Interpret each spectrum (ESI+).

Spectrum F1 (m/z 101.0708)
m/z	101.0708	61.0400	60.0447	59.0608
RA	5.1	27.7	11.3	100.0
label	precursor	-	C2H6NO+	C2H7N2+
Call: Best ion formula, uncertain: C4H9N2O+. Observed at 9.3 min.

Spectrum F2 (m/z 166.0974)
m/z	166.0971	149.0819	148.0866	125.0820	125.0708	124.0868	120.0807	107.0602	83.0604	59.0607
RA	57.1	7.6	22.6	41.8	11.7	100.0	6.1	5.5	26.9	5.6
label	precursor	-	C8H10N3+	-	C6H9N2O+	C6H10N3+	-	C6H7N2+	C4H7N2+	C2H7N2+
Call: Ion C8H12N3O+, likely [M+H]+ of C8H11N3O; structure open. Observed at 9.3 min.
Candidates for C8H11N3O [M+H]+, with the chance of each: 9% N-(2,5-dimethylpyrimidin-4-yl)acetamide, CC(=O)Nc1nc(C)ncc1C (in silico) | 4% CC(=O)Nc1cnc(C)nc1C (in silico) | 4% CC(=O)Nc1nc(C)cnc1C (in silico) | 83% other

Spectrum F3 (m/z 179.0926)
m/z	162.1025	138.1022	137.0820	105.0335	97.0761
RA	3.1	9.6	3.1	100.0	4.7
label	-	-	-	-	C5H9N2+
Call: Best ion formula, uncertain: C8H11N4O+. A better scan would help confirm this. Observed at 9.6 min.

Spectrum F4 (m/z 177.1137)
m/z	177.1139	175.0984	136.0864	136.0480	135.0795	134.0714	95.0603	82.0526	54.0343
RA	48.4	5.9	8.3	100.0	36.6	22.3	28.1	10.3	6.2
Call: Best ion formula, uncertain: C9H13N4+. Observed at 9.9 min.

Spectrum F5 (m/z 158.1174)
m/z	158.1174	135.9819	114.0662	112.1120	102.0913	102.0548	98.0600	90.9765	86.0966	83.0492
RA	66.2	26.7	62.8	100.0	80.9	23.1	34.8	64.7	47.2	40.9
label	precursor	-	-	C7H14N+	C5H12NO+	C4H8NO2+	C5H8NO+	-	C5H12N+	C5H7O+
Call: Ion C8H16NO2+, likely [M+H]+ of C8H15NO2; structure open. Observed at 9.3 min.

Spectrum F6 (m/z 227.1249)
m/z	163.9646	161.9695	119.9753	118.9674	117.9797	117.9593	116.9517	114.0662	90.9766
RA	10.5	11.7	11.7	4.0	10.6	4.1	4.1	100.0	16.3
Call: Reads as inorganic or metal-containing ion. Observed at 9.9 min.

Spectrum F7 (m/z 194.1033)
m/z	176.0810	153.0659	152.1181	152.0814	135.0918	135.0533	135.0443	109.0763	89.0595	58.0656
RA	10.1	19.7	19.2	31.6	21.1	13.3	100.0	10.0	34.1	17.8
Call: By mass alone: 153.0659 C7H9N2O2+, 152.0814 C7H10N3O+, 135.0918 C8H11N2+, 109.0763 C6H9N2+, 89.0595 C4H9O2+, 58.0656 C3H8N+. Commonly read as 89.0595 (polyethylene glycol unit), though other structures fit. No confident formula. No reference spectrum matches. Observed at 9.6 min.

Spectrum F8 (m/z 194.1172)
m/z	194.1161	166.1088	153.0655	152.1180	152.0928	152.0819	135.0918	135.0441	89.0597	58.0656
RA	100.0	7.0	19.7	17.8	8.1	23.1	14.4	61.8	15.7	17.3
label	precursor	-	-	-	-	-	-	C8H7O2+	-	C3H8N+
Call: Ion C11H16NO2+, likely [M+H]+ of C11H15NO2; structure open. A better scan would help confirm this. Observed at 9.5 min.

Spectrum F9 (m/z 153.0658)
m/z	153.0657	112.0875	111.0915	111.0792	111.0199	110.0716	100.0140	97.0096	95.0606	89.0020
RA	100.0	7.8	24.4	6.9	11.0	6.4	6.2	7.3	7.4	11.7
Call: Best ion formula, uncertain: C7H9N2O2+. Observed at 9.9 min.

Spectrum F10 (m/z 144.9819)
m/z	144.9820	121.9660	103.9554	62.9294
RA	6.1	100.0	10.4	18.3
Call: Reads as inorganic or metal-containing ion. Observed at 9.4 min.

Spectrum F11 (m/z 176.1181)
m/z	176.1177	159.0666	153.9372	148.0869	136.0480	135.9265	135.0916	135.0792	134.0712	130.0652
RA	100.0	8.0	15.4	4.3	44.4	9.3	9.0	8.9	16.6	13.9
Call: Best ion formula, uncertain: C10H14N3+. Observed at 9.3 min.

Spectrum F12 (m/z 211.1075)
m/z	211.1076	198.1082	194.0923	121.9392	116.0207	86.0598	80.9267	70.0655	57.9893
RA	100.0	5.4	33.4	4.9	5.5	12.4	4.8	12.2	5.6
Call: Ion formula C10H15N2O3+; adduct and structure open. A better scan would help confirm this. Observed at 10.2 min.

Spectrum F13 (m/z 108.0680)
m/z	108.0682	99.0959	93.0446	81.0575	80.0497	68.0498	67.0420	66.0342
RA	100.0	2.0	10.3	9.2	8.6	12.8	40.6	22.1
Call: Neutral losses: HCN to 81.0575. By mass alone: 93.0446 C5H5N2+, 80.0497 C5H6N+, 68.0498 C4H6N+, 66.0342 C4H4N+. No confident formula. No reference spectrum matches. Observed at 9.8 min.

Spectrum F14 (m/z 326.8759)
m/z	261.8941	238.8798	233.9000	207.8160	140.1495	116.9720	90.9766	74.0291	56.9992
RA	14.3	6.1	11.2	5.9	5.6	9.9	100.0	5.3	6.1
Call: Reads as inorganic or metal-containing ion. Observed at 9.4 min.

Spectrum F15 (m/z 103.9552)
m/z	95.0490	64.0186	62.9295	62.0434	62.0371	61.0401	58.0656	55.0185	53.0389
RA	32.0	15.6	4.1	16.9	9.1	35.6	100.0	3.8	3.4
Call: No confident formula. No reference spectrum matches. Observed at 9.9 min.

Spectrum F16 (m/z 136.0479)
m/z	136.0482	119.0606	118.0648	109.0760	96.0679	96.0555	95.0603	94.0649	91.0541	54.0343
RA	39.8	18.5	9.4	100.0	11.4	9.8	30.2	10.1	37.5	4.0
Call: By mass alone: 96.0555 C4H6N3+. No confident formula. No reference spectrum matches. Observed at 9.3 min.

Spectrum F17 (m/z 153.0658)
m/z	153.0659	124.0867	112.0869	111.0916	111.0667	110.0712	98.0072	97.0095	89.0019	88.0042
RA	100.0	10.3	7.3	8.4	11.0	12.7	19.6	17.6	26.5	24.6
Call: Ion C7H9N2O2+, likely [M+H]+ of C7H8N2O2; structure open. Observed at 9.4 min.

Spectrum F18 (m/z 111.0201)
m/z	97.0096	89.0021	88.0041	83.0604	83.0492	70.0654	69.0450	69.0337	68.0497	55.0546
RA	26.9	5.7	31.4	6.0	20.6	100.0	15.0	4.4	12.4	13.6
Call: No confident formula. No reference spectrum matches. Observed at 10.2 min.

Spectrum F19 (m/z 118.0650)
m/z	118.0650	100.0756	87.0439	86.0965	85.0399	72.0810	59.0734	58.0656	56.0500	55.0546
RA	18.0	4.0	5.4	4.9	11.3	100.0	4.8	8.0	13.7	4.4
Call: Ion formula C8H8N+; adduct and structure open. A better scan would help confirm this. Observed at 9.7 min.

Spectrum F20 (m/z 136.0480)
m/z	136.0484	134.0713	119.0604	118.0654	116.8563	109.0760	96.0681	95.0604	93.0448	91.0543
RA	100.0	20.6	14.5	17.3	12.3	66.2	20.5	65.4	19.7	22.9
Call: No confident formula. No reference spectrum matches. Observed at 9.8 min.

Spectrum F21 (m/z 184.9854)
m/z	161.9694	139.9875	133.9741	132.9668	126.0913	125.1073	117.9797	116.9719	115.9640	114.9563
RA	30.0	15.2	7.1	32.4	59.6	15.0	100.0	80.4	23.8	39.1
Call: Reads as inorganic or metal-containing ion. Observed at 9.8 min.

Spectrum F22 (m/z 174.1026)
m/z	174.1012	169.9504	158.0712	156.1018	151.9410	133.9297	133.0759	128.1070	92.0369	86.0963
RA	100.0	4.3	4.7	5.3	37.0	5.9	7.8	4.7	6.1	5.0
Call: Best ion formula, uncertain: C10H12N3+. This spectrum alone may not be enough to confirm it. Observed at 9.4 min.

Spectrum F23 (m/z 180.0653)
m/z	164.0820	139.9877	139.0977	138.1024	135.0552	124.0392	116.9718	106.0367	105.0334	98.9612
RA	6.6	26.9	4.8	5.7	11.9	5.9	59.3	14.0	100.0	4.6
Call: Ion formula C9H10NO3+; adduct and structure open. Observed at 9.4 min.

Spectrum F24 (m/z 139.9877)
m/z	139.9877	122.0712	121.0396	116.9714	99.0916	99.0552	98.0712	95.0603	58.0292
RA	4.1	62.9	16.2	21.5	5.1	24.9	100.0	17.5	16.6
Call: No confident formula. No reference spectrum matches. Observed at 10.0 min.

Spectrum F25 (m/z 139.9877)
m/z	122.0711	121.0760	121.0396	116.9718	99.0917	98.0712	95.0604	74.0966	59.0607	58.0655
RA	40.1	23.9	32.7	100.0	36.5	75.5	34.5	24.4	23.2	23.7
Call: No confident formula. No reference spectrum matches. Observed at 9.5 min.

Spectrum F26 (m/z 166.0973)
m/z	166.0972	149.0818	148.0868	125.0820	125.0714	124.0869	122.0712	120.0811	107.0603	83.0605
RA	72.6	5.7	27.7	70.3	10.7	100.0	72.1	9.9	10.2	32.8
label	precursor	-	C8H10N3+	-	C6H9N2O+	C6H10N3+	C6H8N3+	-	C6H7N2+	C4H7N2+
Call: Ion C8H12N3O+, likely [M+H]+ of C8H11N3O; structure open. Observed at 9.9 min.
Candidates for C8H11N3O [M+H]+, with the chance of each: 5% N-[(2-methylpyrimidin-4-yl)methyl]acetamide, CC(=O)NCc1ccnc(C)n1 | 5% CC(=O)Cc1cnc(C)nc1N (in silico) | 3% Cc1ncc(CCC=O)c(N)n1 (in silico) | 87% other

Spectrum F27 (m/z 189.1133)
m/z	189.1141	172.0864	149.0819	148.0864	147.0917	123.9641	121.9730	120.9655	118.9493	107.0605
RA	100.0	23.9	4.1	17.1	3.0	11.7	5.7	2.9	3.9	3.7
label	precursor	C10H10N3+	C7H9N4+	C8H10N3+	C9H11N2+	-	-	-	-	C6H7N2+
Call: Ion formula C10H13N4+; adduct and structure open. A better scan would help confirm this. Observed at 9.4 min.

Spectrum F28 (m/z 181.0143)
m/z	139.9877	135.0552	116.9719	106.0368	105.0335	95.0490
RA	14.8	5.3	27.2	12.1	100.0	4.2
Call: Reads as inorganic or metal-containing ion. Observed at 10.0 min.

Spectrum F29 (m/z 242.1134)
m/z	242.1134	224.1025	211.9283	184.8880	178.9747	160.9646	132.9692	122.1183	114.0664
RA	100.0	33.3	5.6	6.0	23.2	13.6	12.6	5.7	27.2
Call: Best ion formula, uncertain: C10H16N3O4+. A better scan would help confirm this. Observed at 9.5 min.

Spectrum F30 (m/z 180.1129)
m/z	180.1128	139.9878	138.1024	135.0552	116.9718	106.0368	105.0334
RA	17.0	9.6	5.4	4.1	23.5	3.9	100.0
label	precursor	-	C7H12N3+	C7H7N2O+	-	-	C7H5O+
Call: Ion C9H14N3O+, likely [M+H]+ of C9H13N3O; structure open. Observed at 9.5 min.

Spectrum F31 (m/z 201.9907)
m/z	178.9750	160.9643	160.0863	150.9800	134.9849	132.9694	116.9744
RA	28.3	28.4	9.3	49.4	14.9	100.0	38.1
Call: Reads as inorganic or metal-containing ion. Observed at 9.3 min.

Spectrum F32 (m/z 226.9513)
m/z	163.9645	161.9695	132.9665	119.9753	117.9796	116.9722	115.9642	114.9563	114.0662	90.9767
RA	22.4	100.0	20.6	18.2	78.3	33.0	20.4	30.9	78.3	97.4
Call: Reads as inorganic or metal-containing ion. Observed at 9.6 min.

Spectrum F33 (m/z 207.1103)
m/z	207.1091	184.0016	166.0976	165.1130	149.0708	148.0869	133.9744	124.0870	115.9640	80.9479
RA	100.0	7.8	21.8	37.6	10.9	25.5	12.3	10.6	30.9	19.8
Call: Best ion formula, uncertain: C9H16N2NaO2+. This ion alone may not settle the call. Observed at 9.6 min.

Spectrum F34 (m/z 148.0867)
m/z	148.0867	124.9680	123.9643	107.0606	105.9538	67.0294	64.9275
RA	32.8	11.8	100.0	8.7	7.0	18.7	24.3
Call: Best ion formula, uncertain: C8H10N3+. Much of the strong signal is not assigned to this ion. Observed at 9.8 min.

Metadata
Mass spectrometer: Q Exactive
Study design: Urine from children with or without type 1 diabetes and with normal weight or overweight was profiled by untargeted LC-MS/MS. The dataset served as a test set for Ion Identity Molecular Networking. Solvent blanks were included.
Method: C18 RP-UHPLC, positive mode, Q Exactive
Run type: blank
Title: IIN - Seed Urine Data
